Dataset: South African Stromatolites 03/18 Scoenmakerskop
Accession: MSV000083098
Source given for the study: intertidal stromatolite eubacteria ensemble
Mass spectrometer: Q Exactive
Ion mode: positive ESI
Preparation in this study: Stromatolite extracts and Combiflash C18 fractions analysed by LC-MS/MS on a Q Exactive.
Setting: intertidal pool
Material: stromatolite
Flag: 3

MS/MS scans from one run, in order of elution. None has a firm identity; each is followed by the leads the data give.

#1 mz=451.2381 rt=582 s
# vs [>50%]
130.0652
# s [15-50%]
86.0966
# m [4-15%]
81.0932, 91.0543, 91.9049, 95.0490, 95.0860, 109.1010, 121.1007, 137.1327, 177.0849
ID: Candidate ion formulas, none certain: C30H31N2O2+ 0.56. The first would be C30H30N2O2 as [M+H]+. Under C30H31N2O2+: assigned ions: 137.1327 C10H17+, 130.0652 C9H8N+, 121.1007 C9H13+, 109.1010 C8H13+, 95.0860 C7H11+, 95.0490 C6H7O+, 91.0543 C7H7+, 86.0966 C5H12N+.

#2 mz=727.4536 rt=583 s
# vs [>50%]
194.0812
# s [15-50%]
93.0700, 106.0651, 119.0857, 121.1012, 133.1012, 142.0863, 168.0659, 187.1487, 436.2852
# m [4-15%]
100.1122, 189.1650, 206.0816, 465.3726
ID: By mass alone: 168.0659 C8H10NO3+, 142.0863 C7H12NO2+, 133.1012 C10H13+, 121.1012 C9H13+, 119.0857 C9H11+, 106.0651 C7H8N+, 100.1122 C6H14N+, 93.0700 C7H9+. Candidate ion formulas, none certain: C41H63N2O9+ 0.15.

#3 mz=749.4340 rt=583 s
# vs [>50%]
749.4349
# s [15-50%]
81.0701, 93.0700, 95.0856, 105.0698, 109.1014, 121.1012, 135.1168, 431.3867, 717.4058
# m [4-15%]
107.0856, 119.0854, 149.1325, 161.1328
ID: Precursor loses CH4O to 717.4058. By mass alone: 161.1328 C12H17+, 149.1325 C11H17+, 135.1168 C10H15+, 121.1012 C9H13+, 119.0854 C9H11+, 109.1014 C8H13+, 107.0856 C8H11+, 105.0698 C8H9+, 95.0856 C7H11+, 93.0700 C7H9+, 81.0701 C6H9+. Candidate ion formulas, none certain: C37H65O15+ 0.39.

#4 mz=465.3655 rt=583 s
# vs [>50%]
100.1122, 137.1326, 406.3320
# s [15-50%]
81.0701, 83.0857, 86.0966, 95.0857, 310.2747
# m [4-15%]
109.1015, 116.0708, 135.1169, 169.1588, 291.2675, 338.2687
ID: By mass alone: 169.1588 C11H21O+, 137.1326 C10H17+, 135.1169 C10H15+, 116.0708 C5H10NO2+, 109.1015 C8H13+, 100.1122 C6H14N+, 95.0857 C7H11+, 86.0966 C5H12N+, 83.0857 C6H11+, 81.0701 C6H9+. Often a marker: 86.0966 (leucine or isoleucine immonium); isomers are possible.

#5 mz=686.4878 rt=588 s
# vs [>50%]
668.4734 [C37H66NO9+ loss of H2O]
# s [15-50%]
252.1446 [C10H22NO6+], 386.2176 [C19H32NO7+], 404.2276 [C19H34NO8+]
# m [4-15%]
118.0863 [C5H12NO2+], 236.1500 [C10H22NO5+], 390.2492 [C19H36NO7+], 498.3104, 498.3790 [C28H52NO6+], 516.3901 [C28H54NO7+]
# w [<4%]
95.0855, 100.0757, 342.2269, 408.2596
ID: Ion formula probably C37H68NO10+.

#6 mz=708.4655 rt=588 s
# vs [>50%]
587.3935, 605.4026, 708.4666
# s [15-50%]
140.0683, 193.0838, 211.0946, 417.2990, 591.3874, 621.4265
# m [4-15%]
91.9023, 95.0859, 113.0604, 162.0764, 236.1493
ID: By mass alone: 95.0859 C7H11+. Candidate ion formulas, none certain: C37H67NNaO10+ 0.46.

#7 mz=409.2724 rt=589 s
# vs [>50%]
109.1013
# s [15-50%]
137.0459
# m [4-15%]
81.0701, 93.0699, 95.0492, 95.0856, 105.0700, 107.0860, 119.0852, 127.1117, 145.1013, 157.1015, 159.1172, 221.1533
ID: By mass alone: 159.1172 C12H15+, 157.1015 C12H13+, 145.1013 C11H13+, 137.0459 C5H5N4O+, 127.1117 C8H15O+, 119.0852 C9H11+, 109.1013 C8H13+, 107.0860 C8H11+, 105.0700 C8H9+, 95.0856 C7H11+, 95.0492 C6H7O+, 93.0699 C7H9+, 81.0701 C6H9+.

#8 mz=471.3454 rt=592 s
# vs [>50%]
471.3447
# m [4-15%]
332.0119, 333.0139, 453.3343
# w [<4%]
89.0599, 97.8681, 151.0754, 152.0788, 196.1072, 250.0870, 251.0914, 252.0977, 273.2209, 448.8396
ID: Precursor loses H2O to 453.3343. By mass alone: 89.0599 C4H9O2+.

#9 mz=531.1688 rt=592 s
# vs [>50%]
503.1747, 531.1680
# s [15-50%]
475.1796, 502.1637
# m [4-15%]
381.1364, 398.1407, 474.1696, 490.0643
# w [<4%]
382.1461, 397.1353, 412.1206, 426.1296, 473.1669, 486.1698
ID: Precursor loses CO to 503.1747. Candidate ion formulas, none certain: C21H32NaO14+ 0.45.

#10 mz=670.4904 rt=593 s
# vs [>50%]
652.4786 [C37H66NO8+ loss of H2O]
# s [15-50%]
236.1495 [C10H22NO5+], 388.2331 [C19H34NO7+]
# m [4-15%]
144.1020 [C7H14NO2+], 370.2225 [C19H32NO6+], 482.3832 [C28H52NO5+], 500.3946 [C28H54NO6+]
# w [<4%]
162.1124
ID: Ion formula probably C37H68NO9+.

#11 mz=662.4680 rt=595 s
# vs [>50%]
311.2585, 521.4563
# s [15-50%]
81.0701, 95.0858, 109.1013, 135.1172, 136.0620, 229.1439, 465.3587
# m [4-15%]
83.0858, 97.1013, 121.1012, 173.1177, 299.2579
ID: By mass alone: 173.1177 C9H17O3+, 135.1172 C10H15+, 121.1012 C9H13+, 109.1013 C8H13+, 97.1013 C7H13+, 95.0858 C7H11+, 83.0858 C6H11+, 81.0701 C6H9+. Candidate ion formulas, none certain: C35H68NO8S+ 0.08.

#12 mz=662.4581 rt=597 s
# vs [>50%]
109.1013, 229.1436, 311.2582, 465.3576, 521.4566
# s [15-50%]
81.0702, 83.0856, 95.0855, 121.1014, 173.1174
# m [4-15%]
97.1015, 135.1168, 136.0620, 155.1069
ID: By mass alone: 173.1174 C9H17O3+, 155.1069 C9H15O2+, 135.1168 C10H15+, 121.1014 C9H13+, 109.1013 C8H13+, 97.1015 C7H13+, 95.0855 C7H11+, 83.0856 C6H11+, 81.0702 C6H9+.

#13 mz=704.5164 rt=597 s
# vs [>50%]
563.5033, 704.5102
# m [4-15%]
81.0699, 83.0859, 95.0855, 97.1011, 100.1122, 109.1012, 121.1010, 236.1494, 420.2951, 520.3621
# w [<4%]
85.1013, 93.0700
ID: By mass alone: 121.1010 C9H13+, 109.1012 C8H13+, 100.1122 C6H14N+, 97.1011 C7H13+, 95.0855 C7H11+, 93.0700 C7H9+, 85.1013 C6H13+, 83.0859 C6H11+, 81.0699 C6H9+.

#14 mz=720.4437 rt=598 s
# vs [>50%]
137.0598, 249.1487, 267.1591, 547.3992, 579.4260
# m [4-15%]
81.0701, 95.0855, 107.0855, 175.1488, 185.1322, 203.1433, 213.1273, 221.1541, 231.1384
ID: Precursor loses C2H8NO4P to 579.4260. By mass alone: 107.0855 C8H11+, 95.0855 C7H11+, 81.0701 C6H9+. Candidate ion formulas, none certain: C36H67NO11P+ 0.30.

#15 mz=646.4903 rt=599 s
# vs [>50%]
646.4896 [C35H68NO9+ precursor]
# s [15-50%]
252.1443 [C10H22NO6+], 390.2499 [C19H36NO7+], 408.2596 [C19H38NO8+]
# m [4-15%]
118.0865, 472.3657 [C26H50NO6+], 490.3749 [C26H52NO7+]
# w [<4%]
97.0648 [C6H9O+], 100.0761, 131.0178, 216.1234 [C10H18NO4+], 234.1316, 346.2598 [C18H36NO5+], 428.3735 [C25H50NO4+]
ID: Ion formula probably C35H68NO9+.
